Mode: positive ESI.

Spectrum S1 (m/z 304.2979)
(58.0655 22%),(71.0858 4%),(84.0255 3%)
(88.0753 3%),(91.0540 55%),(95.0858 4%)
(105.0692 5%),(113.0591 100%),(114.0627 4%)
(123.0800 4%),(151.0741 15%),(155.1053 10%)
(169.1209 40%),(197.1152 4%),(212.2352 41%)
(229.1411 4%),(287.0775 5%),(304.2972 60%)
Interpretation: The ion is C21H38N+. RT = 894 s

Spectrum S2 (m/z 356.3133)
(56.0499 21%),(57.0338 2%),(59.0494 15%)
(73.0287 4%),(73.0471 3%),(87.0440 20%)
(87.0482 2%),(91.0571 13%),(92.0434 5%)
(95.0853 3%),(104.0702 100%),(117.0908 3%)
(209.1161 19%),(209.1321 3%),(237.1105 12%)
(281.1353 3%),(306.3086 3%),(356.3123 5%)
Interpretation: Ion C21H42NO3+, likely [M+H]+ of C21H41NO3; structure open. Class: Carboxylic acids and derivatives. RT = 894 s.
Chance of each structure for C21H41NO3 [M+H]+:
CCCCCCCCCCCCCCCCC(=O)NC(CC)C(=O)O (in silico), p=0.10
none of these, p=0.90
Peak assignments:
356.3123: precursor
104.0702: C4H10NO2+
87.0440: C4H7O2+
73.0287: C3H5O2+
59.0494: C3H7O+
56.0499: C3H6N+

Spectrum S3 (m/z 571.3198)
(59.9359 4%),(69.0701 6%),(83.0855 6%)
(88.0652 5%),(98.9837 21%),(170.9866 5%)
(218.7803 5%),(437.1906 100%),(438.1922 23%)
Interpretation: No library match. No confident formula. By mass alone: 83.0855 C6H11+, 69.0701 C5H9+. RT = 908 s

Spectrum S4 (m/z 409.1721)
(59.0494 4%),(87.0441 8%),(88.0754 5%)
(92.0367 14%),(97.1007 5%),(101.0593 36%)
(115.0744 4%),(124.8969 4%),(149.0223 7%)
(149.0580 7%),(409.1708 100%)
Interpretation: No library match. Ranked ion formulas (unconfirmed): C23H25N2O5+ (score 0.33, explains 84%). By mass alone: 101.0593 C5H9O2+, 97.1007 C7H13+, 88.0754 C4H10NO+, 87.0441 C4H7O2+, 59.0494 C3H7O+. RT = 897 s

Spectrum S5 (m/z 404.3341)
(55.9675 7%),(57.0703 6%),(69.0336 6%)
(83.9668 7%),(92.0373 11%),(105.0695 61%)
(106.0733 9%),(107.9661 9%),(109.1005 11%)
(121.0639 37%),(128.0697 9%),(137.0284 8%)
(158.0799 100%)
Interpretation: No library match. Ranked ion formulas (unconfirmed): C22H46NO5+ (score 0.83, explains 67%). If C22H46NO5+: fragment formulas: 158.0799 C7H12NO3+, 121.0639 C8H9O+, 109.1005 C8H13+, 105.0695 C8H9+, 69.0336 C4H5O+, 57.0703 C4H9+. RT = 886 s

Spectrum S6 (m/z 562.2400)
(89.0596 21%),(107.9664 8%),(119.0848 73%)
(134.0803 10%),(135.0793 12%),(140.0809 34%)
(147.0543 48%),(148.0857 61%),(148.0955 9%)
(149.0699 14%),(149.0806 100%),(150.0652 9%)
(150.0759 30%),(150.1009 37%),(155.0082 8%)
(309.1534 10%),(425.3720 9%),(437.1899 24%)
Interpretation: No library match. No confident formula. By mass alone: 148.0955 C6H14NO3+, 148.0857 C8H10N3+, 140.0809 C6H10N3O+, 134.0803 C5H12NO3+, 119.0848 C9H11+, 89.0596 C4H9O2+. Often a marker: 89.0596 (polyethylene glycol unit); isomers are possible. RT = 908 s

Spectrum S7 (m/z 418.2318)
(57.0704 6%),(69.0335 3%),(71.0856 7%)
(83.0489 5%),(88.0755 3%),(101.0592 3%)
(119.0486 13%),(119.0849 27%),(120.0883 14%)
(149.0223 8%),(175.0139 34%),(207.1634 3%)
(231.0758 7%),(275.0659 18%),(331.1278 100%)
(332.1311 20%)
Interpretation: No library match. Ranked ion formulas (unconfirmed): C20H37NO6P+ (score 0.50, explains 78%). By mass alone: 119.0849 C9H11+, 71.0856 C5H11+. RT = 899 s

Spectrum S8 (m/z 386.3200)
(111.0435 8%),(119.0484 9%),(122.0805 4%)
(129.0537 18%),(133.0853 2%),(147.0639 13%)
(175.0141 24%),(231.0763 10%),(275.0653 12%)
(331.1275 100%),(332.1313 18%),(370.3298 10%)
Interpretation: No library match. No confident formula. By mass alone: 129.0537 C6H9O3+, 111.0435 C6H7O2+. RT = 900 s

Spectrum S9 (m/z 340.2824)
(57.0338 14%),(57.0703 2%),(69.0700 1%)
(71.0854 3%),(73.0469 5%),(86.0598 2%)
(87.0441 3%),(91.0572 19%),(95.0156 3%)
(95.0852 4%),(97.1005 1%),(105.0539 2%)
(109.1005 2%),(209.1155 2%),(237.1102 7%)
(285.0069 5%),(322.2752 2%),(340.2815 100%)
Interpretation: The ion is C20H38NO3+. RT = 891 s

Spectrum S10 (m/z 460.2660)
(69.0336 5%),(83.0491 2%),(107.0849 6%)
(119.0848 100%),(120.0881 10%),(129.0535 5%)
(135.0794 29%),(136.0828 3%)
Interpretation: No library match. No confident formula. By mass alone: 119.0848 C9H11+, 107.0849 C8H11+, 69.0336 C4H5O+. RT = 883 s

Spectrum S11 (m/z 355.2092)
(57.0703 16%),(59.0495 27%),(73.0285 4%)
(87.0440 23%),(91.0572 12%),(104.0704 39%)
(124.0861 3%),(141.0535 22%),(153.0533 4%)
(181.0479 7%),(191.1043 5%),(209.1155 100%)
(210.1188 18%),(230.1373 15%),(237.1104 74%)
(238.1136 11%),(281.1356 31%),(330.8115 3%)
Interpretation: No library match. No confident formula. By mass alone: 104.0704 C4H10NO2+, 87.0440 C4H7O2+, 59.0495 C3H7O+, 57.0703 C4H9+. RT = 892 s

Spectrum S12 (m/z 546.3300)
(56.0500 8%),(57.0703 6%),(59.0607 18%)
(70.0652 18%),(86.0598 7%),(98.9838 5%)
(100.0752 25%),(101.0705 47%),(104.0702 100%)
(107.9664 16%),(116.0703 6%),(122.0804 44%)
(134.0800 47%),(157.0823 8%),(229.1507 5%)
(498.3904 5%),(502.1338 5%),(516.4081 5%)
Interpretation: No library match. No confident formula. By mass alone: 134.0800 C5H12NO3+, 122.0804 C4H12NO3+, 116.0703 C5H10NO2+, 104.0702 C4H10NO2+, 101.0705 C4H9N2O+, 100.0752 C5H10NO+, 86.0598 C4H8NO+, 70.0652 C4H8N+, 59.0607 C2H7N2+, 57.0703 C4H9+. Often a marker: 70.0652 (proline immonium); isomers are possible. RT = 901 s

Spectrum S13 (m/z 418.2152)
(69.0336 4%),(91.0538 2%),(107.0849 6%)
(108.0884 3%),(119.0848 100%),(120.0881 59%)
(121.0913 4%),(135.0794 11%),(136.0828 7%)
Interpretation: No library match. Ranked ion formulas (unconfirmed): C18H32N3O8+ (score 0.48, explains 88%). By mass alone: 119.0848 C9H11+, 107.0849 C8H11+. RT = 911 s

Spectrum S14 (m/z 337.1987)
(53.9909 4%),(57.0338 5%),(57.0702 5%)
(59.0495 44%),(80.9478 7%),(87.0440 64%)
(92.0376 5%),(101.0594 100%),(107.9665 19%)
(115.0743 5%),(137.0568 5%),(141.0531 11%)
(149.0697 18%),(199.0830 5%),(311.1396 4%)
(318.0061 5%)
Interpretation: Ion formula probably C19H29O5+. RT = 893 s.
Chance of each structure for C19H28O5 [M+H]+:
(4-methoxy-4-oxobutyl) 4-heptoxybenzoate, CCCCCCCOc1ccc(C(=O)OCCCC(=O)OC)cc1, p=0.13
CCC(=O)CCc1c(C)c(O)c(C)c(C)c1OCCCCC(=O)O, p=0.05
none of these, p=0.82
Peak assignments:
141.0531: C7H9O3+ (C12H20O2 lost)
115.0743: C6H11O2+
101.0594: C5H9O2+
87.0440: C4H7O2+
59.0495: C3H7O+
57.0702: C4H9+
57.0338: C3H5O+

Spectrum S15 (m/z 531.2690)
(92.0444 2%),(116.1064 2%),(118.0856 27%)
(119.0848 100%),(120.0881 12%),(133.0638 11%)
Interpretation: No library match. No confident formula. By mass alone: 119.0848 C9H11+, 118.0856 C5H12NO2+. RT = 911 s

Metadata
Source: Theonella swinhoei
MS platform: Q Exactive
Sample metadata: strain: yellow chemotype
Title: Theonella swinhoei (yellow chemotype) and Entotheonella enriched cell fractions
